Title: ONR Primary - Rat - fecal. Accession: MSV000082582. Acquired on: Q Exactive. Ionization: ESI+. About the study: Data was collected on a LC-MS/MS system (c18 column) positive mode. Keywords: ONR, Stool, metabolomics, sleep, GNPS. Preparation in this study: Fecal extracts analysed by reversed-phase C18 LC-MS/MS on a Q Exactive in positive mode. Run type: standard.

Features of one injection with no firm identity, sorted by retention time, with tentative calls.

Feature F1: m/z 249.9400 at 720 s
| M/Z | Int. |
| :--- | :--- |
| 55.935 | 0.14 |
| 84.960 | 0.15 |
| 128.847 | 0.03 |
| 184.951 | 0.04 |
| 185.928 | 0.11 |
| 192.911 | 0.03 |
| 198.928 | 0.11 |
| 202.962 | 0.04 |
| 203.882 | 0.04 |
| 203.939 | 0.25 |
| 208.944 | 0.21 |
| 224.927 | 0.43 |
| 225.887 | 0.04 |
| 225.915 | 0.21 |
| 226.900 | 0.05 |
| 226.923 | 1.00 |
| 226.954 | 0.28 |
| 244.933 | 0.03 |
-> Reads as inorganic or metal-containing ion.

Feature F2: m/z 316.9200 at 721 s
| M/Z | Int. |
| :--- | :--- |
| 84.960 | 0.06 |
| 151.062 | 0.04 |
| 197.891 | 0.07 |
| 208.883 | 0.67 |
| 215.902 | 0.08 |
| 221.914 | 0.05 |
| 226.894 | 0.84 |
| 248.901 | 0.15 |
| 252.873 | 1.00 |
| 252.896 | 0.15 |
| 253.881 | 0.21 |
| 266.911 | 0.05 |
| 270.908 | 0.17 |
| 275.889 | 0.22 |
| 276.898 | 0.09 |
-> Reads as inorganic or metal-containing ion.

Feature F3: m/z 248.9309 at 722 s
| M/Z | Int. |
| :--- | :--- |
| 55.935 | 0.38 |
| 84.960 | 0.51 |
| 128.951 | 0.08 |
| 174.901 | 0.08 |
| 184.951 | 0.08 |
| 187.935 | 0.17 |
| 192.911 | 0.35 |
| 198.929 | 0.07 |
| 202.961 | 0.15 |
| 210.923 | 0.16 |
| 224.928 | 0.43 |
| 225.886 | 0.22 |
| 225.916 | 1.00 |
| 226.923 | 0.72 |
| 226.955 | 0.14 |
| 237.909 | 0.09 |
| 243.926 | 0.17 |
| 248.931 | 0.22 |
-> Reads as inorganic or metal-containing ion.

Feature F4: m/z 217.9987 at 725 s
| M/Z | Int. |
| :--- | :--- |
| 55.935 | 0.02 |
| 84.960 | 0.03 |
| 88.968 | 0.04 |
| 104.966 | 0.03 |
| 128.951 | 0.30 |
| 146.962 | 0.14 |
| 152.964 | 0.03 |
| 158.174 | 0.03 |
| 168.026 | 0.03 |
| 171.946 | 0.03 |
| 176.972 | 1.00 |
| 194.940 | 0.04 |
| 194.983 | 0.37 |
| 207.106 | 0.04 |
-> Reads as inorganic or metal-containing ion.

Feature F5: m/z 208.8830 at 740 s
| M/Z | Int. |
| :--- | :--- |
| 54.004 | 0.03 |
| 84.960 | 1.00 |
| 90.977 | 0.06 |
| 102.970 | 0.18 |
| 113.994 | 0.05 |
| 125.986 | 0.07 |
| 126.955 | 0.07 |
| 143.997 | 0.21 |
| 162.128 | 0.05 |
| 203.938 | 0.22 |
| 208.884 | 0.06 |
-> Reads as inorganic or metal-containing ion.

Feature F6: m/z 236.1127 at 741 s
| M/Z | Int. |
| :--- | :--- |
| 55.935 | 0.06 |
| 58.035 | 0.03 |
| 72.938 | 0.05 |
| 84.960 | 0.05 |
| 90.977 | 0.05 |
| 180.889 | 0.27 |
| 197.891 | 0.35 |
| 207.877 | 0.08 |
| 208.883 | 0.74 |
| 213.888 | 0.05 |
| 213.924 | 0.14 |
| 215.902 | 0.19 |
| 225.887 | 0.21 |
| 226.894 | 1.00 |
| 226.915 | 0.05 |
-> Reads as inorganic or metal-containing ion.
